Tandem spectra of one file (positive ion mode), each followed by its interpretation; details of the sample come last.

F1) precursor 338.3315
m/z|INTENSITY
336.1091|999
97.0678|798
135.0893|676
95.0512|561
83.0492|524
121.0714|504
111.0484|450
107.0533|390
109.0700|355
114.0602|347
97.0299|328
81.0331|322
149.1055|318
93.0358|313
No formula scored well. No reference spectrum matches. It comes off at 407 s.

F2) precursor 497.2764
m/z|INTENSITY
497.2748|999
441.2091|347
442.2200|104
Tentative composition C26H34N8NaO+. A better scan would help confirm this. It comes off at 343 s.

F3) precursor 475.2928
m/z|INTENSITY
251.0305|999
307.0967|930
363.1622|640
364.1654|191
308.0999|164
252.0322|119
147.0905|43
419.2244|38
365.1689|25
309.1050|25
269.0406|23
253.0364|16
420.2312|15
Tentative composition C26H35N8O+. This ion alone may not settle the call. Much of the strong signal is not assigned to this ion. It comes off at 342 s.

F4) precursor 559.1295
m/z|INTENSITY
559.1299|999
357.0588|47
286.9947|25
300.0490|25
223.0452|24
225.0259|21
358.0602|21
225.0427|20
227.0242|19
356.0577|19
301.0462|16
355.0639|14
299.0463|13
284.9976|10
Tentative composition C26H25ClN6NaO3S+. A better scan would help confirm this. (p = 0.69). It comes off at 373 s.
Assigned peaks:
286.9947 C10H5ClN4NaO3+
357.0588 C22H13O3S+
559.1299 precursor
Structure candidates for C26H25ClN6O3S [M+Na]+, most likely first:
0.08 N#CCCN(C1CCCC1)S(=O)(=O)c1ccc(Nc2ncc3c(n2)-c2ccc(Cl)cc2NC(=O)C3)cc1
0.03 [C-]#[N+]CCN(C1CCCC1)S(=O)(=O)c1ccc(Nc2ncc3c(n2)-c2ccc(Cl)cc2NC(=O)C3)cc1
0.89 not listed

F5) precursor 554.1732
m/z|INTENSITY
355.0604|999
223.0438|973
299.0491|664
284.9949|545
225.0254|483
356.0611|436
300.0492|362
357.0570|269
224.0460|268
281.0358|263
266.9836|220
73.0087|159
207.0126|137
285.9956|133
Tentative composition C26H29ClN7O3S+. This ion alone may not settle the call. (p = 0.54). It comes off at 372 s.
Assigned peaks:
225.0254 C10H10ClN2S+
281.0358 C17H10ClO2+
284.9949 C8H6ClN6O2S+
300.0492 C16H13ClN2S+•

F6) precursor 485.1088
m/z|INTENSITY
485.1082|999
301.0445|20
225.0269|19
Reads as siloxane background ion. A better scan would help confirm this. (p = 0.93). It comes off at 348 s.

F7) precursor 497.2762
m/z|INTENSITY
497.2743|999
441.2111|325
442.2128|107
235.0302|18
Tentative composition C26H34N8NaO+. A better scan would help confirm this. (p = 0.78). It comes off at 342 s.
Assigned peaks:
441.2111 C22H26N8NaO+ (C4H8 lost)
497.2743 precursor

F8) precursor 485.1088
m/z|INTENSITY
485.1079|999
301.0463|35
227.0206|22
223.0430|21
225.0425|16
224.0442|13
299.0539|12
Reads as siloxane background ion. A better scan would help confirm this. (p = 0.93). It comes off at 347 s.

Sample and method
Instrument: impact HD
Run type: pooled QC
Dataset: Human Skin Microbiome Isolates
